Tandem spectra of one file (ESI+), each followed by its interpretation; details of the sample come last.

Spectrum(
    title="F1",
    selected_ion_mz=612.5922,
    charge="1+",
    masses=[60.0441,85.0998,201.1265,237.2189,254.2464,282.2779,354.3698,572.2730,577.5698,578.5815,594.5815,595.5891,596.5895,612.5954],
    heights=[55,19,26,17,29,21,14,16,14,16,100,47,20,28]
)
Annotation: Composition C38H78NO4+; not identified further. Class: Sphingolipids. (p = 0.97). It comes off at 14.1 min.
Annotated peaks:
- 60.0441: C2H6NO+
- 254.2464: C16H32NO+
- 282.2779: C18H36NO+
- 594.5815: C38H76NO3+ loss of H2O
- 612.5954: C38H78NO4+ precursor

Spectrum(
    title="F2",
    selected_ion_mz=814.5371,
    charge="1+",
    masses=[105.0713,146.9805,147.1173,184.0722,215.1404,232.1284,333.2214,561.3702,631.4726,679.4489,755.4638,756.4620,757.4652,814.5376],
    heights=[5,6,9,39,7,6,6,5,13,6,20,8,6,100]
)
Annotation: Composition C45H78NNaO8P+; not identified further. This scan alone may not settle the call. (p = 0.91). It comes off at 14.1 min.
Annotated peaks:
- 147.1173: C11H15+
- 215.1404: C13H20NaO+
- 333.2214: C24H29O+
- 755.4638: C42H69NaO8P+ loss of C3H9N
- 757.4652: C41H69NNaO8P+•
- 814.5376: C45H78NNaO8P+ precursor

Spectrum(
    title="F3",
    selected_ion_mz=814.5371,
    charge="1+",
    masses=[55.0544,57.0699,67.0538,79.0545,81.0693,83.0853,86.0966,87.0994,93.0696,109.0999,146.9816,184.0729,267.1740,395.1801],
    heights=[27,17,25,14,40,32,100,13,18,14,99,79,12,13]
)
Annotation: Best ion formula, uncertain: C45H78NNaO8P+. It comes off at 14.1 min.
Annotated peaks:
- 55.0544: C4H7+
- 57.0699: C4H9+
- 67.0538: C5H7+
- 79.0545: C6H7+
- 81.0693: C6H9+
- 83.0853: C6H11+
- 86.0966: C5H12N+
- 93.0696: C7H9+
- 146.9816: C2H5NaO4P+
- 267.1740: C19H23O+

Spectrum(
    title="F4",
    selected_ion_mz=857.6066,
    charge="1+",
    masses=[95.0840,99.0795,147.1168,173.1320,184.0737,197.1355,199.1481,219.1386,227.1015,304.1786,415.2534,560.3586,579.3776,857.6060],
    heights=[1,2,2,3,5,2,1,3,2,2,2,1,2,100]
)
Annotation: Low-mass fragments fit 173.1320 C13H17+, 147.1168 C11H15+. It comes off at 14.1 min.

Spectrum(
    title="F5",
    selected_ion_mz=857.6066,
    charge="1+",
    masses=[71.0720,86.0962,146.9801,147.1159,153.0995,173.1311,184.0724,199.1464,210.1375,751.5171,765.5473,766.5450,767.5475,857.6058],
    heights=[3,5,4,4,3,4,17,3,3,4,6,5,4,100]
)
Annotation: Mass differences fit C3H9NO2 to 766.5450. Low-mass fragments fit 147.1159 C11H15+, 86.0962 C5H12N+. It comes off at 14.1 min.

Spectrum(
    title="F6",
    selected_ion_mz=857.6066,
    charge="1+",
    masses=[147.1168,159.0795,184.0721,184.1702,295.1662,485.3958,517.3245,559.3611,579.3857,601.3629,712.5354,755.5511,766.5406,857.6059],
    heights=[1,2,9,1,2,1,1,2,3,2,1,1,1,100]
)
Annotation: Mass differences fit C3H9NO2 to 766.5406. Low-mass fragments fit 147.1168 C11H15+. It comes off at 14.1 min.

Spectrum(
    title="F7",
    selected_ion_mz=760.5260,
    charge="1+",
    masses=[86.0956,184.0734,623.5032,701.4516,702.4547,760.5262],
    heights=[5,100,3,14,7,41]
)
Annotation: Best ion formula, uncertain: C42H76NNaO7P+. (p = 0.78). It comes off at 14.1 min.
Annotated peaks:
- 86.0956: C5H12N+
- 701.4516: C39H67NaO7P+ loss of C3H9N
- 760.5262: C42H76NNaO7P+ precursor

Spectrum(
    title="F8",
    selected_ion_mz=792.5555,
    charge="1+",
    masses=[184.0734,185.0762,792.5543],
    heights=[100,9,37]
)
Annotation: Likely formula C45H78NO8P ([M+H]+, ion C45H79NO8P+). Class: Glycerophospholipids. (p = 0.91). It comes off at 14.2 min.

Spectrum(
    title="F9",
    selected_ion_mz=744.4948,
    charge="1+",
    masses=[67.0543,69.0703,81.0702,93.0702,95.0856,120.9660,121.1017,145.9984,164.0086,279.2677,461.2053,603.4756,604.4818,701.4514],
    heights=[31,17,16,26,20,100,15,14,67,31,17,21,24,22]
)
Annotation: Composition C41H72NNaO7P+; not identified further. Class: Glycerophospholipids. (p = 0.98). It comes off at 14.2 min.
Annotated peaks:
- 67.0543: C5H7+
- 69.0703: C5H9+
- 81.0702: C6H9+
- 93.0702: C7H9+
- 95.0856: C7H11+
- 121.1017: C9H13+
- 145.9984: C2H6NNaO3P+
- 164.0086: C2H8NNaO4P+
- 279.2677: C19H35O+
- 461.2053: C23H35NaO6P+
- 701.4514: C39H67NaO7P+ loss of C2H5N

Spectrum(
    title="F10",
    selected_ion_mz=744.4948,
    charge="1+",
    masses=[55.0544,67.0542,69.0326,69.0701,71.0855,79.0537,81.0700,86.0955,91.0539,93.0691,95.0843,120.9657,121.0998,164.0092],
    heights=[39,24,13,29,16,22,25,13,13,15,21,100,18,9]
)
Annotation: Composition C41H72NNaO7P+; not identified further. This scan alone may not settle the call. (p = 0.95). It comes off at 14.3 min.
Annotated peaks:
- 55.0544: C4H7+
- 67.0542: C5H7+
- 69.0326: C4H5O+
- 69.0701: C5H9+
- 71.0855: C5H11+
- 79.0537: C6H7+
- 81.0700: C6H9+
- 86.0955: C5H12N+
- 91.0539: C7H7+
- 93.0691: C7H9+
- 164.0092: C2H8NNaO4P+

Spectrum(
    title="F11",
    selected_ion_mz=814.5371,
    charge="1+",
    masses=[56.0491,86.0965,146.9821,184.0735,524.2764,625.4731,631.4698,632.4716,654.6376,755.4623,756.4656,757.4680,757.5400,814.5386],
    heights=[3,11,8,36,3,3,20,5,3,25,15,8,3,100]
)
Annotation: Best ion formula, uncertain: C45H78NNaO8P+. Class: Glycerophospholipids. (p = 0.54). It comes off at 14.3 min.
Annotated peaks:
- 56.0491: C3H6N+
- 86.0965: C5H12N+
- 146.9821: C2H5NaO4P+
- 755.4623: C42H69NaO8P+ loss of C3H9N
- 756.4656: C42H70NaO8P+•
- 814.5386: C45H78NNaO8P+ precursor

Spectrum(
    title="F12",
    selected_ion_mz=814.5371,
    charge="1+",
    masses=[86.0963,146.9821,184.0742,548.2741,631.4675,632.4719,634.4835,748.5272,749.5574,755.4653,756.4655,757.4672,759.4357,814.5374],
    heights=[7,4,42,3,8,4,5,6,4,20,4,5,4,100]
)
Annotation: Composition C45H78NNaO8P+; not identified further. Class: Glycerophospholipids. This scan alone may not settle the call. (p = 0.92). It comes off at 14.3 min.
Annotated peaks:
- 86.0963: C5H12N+
- 146.9821: C2H5NaO4P+
- 755.4653: C42H69NaO8P+ loss of C3H9N
- 814.5374: C45H78NNaO8P+ precursor

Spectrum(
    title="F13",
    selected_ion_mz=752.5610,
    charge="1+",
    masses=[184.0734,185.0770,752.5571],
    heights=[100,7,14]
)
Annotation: Best ion formula, uncertain: C43H79NO7P+. This scan alone may not settle the call. (p = 0.71). It comes off at 14.3 min.

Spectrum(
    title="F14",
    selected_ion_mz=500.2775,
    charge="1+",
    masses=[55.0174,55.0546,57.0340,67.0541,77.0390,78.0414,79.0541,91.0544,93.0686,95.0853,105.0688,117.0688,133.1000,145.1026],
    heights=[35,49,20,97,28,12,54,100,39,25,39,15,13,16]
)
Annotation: Best ion formula, uncertain: C25H43NO7P+. (p = 0.83). It comes off at 14.3 min.
Annotated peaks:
- 55.0174: C3H3O+
- 55.0546: C4H7+
- 57.0340: C3H5O+
- 67.0541: C5H7+
- 77.0390: C6H5+
- 79.0541: C6H7+
- 91.0544: C7H7+
- 95.0853: C7H11+
- 105.0688: C8H9+
- 117.0688: C9H9+

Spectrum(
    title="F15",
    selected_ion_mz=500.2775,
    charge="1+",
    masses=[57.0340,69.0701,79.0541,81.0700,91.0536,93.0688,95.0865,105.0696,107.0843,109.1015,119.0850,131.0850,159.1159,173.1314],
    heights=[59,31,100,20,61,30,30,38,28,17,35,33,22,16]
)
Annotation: Best ion formula, uncertain: C25H43NO7P+. (p = 0.82). It comes off at 14.4 min.
Annotated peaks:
- 57.0340: C3H5O+
- 69.0701: C5H9+
- 79.0541: C6H7+
- 81.0700: C6H9+
- 91.0536: C7H7+
- 105.0696: C8H9+
- 109.1015: C8H13+
- 119.0850: C9H11+
- 131.0850: C10H11+
- 159.1159: C12H15+
- 173.1314: C13H17+

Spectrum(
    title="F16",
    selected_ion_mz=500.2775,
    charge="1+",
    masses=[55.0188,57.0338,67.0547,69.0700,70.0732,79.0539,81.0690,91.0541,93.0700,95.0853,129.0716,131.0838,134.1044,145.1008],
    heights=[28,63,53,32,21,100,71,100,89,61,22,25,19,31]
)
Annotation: Best ion formula, uncertain: C25H43NO7P+. (p = 0.65). It comes off at 14.4 min.
Chance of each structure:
- CCC=CCC=CCC=CCC=CCC=CCCCC(=O)NCCOP(=O)(O)OCC(O)CO as [M+H]+ (0.14)
- CCC=CCC=CCC=CCCCCCCCC(=O)NCCOP(=O)(O)OCC(O)COC(C)=O as [M+H-H2O]+ (0.03)
- not listed (0.83)
Annotated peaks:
- 55.0188: C3H3O+
- 57.0338: C3H5O+
- 67.0547: C5H7+
- 69.0700: C5H9+
- 79.0539: C6H7+
- 81.0690: C6H9+
- 91.0541: C7H7+
- 93.0700: C7H9+
- 95.0853: C7H11+
- 145.1008: C11H13+

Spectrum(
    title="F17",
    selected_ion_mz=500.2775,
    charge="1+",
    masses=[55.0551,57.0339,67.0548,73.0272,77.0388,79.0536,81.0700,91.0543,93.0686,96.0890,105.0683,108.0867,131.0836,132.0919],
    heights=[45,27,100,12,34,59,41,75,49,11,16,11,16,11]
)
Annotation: Composition C25H43NO7P+; not identified further. Class: Glycerophospholipids. This scan alone may not settle the call. (p = 0.98). It comes off at 14.4 min.
Annotated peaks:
- 55.0551: C4H7+
- 57.0339: C3H5O+
- 67.0548: C5H7+
- 77.0388: C6H5+
- 79.0536: C6H7+
- 81.0700: C6H9+
- 91.0543: C7H7+

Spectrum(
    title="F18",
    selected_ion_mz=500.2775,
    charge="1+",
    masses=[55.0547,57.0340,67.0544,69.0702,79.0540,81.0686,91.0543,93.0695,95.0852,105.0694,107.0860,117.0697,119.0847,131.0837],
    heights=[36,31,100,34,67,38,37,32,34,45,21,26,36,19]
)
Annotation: Best ion formula, uncertain: C25H43NO7P+. (p = 0.83). It comes off at 14.5 min.
Annotated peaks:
- 55.0547: C4H7+
- 57.0340: C3H5O+
- 67.0544: C5H7+
- 69.0702: C5H9+
- 79.0540: C6H7+
- 91.0543: C7H7+
- 93.0695: C7H9+
- 95.0852: C7H11+
- 105.0694: C8H9+
- 107.0860: C8H11+
- 117.0697: C9H9+
- 119.0847: C9H11+

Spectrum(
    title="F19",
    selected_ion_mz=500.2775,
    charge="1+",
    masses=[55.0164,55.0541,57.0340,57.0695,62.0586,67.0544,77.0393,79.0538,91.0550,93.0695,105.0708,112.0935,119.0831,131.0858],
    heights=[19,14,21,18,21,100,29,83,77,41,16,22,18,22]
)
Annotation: Likely formula C25H42NO7P ([M+H]+, ion C25H43NO7P+). (p = 0.80). It comes off at 14.8 min.
Annotated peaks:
- 55.0541: C4H7+
- 57.0340: C3H5O+
- 57.0695: C4H9+
- 67.0544: C5H7+
- 77.0393: C6H5+
- 79.0538: C6H7+
- 91.0550: C7H7+
- 93.0695: C7H9+
- 131.0858: C10H11+

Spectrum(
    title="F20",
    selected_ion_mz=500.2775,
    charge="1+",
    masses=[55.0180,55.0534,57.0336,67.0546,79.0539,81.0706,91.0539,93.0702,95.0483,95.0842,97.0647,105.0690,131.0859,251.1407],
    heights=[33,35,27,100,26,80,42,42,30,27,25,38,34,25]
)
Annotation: Best ion formula, uncertain: C25H43NO7P+. (p = 0.63). It comes off at 14.8 min.
Annotated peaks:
- 55.0180: C3H3O+
- 55.0534: C4H7+
- 57.0336: C3H5O+
- 67.0546: C5H7+
- 79.0539: C6H7+
- 81.0706: C6H9+
- 91.0539: C7H7+
- 93.0702: C7H9+
- 95.0483: C6H7O+
- 97.0647: C6H9O+
- 105.0690: C8H9+
- 131.0859: C10H11+
- 251.1407: C11H24O4P+

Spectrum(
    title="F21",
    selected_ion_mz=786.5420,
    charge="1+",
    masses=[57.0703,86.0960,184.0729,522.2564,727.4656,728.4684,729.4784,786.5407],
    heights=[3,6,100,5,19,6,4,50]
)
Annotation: Best ion formula, uncertain: C44H78NNaO7P+. This ion alone may not settle the call. (p = 0.65). It comes off at 14.9 min.
Annotated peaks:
- 86.0960: C5H12N+
- 522.2564: C25H42NNaO7P+
- 727.4656: C41H69NaO7P+ loss of C3H9N
- 729.4784: C41H71NaO7P+ loss of C3H7N
- 786.5407: C44H78NNaO7P+ precursor

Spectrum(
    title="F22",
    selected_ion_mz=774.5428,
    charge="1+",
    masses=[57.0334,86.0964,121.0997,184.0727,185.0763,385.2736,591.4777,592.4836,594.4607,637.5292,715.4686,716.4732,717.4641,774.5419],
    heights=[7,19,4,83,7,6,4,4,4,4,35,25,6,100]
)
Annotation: Likely formula C45H76NO7P ([M+H]+, ion C45H77NO7P+). Class: Glycerophospholipids. (p = 0.77). It comes off at 14.9 min.
Annotated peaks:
- 57.0334: C3H5O+
- 86.0964: C5H12N+
- 385.2736: C25H37O3+
- 592.4836: C36H67NO3P+ loss of C9H10O4
- 637.5292: C39H74O4P+ loss of C6H3NO3
- 715.4686: C42H68O7P+ loss of C3H9N
- 716.4732: C42H69O7P+•
- 774.5419: C45H77NO7P+ precursor

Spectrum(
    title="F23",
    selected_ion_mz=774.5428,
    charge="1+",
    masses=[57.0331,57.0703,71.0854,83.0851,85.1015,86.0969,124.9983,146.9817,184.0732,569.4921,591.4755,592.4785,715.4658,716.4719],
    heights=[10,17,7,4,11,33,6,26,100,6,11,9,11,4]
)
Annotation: Likely formula C45H76NO7P ([M+H]+, ion C45H77NO7P+). Class: Glycerophospholipids. (p = 0.80). It comes off at 15.0 min.
Annotated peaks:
- 57.0331: C3H5O+
- 57.0703: C4H9+
- 71.0854: C5H11+
- 85.1015: C6H13+
- 86.0969: C5H12N+
- 569.4921: C38H65O3+
- 715.4658: C42H68O7P+ loss of C3H9N

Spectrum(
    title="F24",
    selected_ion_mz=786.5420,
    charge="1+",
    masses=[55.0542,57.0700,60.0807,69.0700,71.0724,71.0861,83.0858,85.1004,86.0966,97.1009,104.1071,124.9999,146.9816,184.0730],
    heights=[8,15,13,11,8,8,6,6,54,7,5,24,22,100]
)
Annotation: Best ion formula, uncertain: C44H78NNaO7P+. This ion alone may not settle the call. (p = 0.75). It comes off at 15.0 min.
Annotated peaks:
- 55.0542: C4H7+
- 57.0700: C4H9+
- 60.0807: C3H10N+
- 69.0700: C5H9+
- 71.0861: C5H11+
- 83.0858: C6H11+
- 85.1004: C6H13+
- 86.0966: C5H12N+
- 97.1009: C7H13+
- 104.1071: C5H14NO+
- 146.9816: C2H5NaO4P+

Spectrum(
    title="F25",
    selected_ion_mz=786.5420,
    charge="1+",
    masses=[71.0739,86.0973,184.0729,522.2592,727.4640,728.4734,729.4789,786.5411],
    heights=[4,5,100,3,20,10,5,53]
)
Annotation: Best ion formula, uncertain: C44H78NNaO7P+. This ion alone may not settle the call. (p = 0.74). It comes off at 15.0 min.
Annotated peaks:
- 86.0973: C5H12N+
- 727.4640: C41H69NaO7P+ loss of C3H9N
- 786.5411: C44H78NNaO7P+ precursor

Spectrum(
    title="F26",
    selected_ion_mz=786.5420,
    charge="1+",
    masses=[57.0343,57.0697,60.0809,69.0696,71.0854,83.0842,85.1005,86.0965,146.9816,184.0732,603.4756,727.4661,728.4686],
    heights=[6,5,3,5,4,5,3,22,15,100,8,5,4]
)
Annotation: Best ion formula, uncertain: C44H78NNaO7P+. This ion alone may not settle the call. (p = 0.75). It comes off at 15.0 min.
Annotated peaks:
- 57.0343: C3H5O+
- 57.0697: C4H9+
- 69.0696: C5H9+
- 86.0965: C5H12N+
- 146.9816: C2H5NaO4P+
- 727.4661: C41H69NaO7P+ loss of C3H9N

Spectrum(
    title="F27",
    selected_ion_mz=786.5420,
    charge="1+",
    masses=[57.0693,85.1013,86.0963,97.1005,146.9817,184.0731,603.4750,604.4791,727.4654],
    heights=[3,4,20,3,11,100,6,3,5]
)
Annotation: Best ion formula, uncertain: C44H78NNaO7P+. This ion alone may not settle the call. (p = 0.68). It comes off at 15.0 min.
Annotated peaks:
- 86.0963: C5H12N+
- 146.9817: C2H5NaO4P+
- 727.4654: C41H69NaO7P+ loss of C3H9N

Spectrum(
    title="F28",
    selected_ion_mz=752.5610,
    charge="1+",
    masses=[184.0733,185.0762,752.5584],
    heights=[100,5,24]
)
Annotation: Best ion formula, uncertain: C43H79NO7P+. (p = 0.76). It comes off at 15.0 min.

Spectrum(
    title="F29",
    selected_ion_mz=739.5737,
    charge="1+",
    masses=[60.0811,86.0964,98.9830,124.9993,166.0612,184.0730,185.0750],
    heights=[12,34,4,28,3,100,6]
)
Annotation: A weak lead: SM 37:4;O2, C42H79N2O6P, [M+H]+. (p = 0.58). It comes off at 15.1 min.
Annotated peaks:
- 60.0811: C3H10N+
- 86.0964: C5H12N+
- 124.9993: C2H6O4P+

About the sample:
Organism: Tunicata
Mass spectrometer: 6545 Q-TOF LC/MS
Preparation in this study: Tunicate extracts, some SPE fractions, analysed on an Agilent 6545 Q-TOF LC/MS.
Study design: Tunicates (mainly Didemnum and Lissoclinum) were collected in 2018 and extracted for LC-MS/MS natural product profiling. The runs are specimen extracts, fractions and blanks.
Material: tunicate
Method: Agilent 6545 Q-TOF LC/MS
Title: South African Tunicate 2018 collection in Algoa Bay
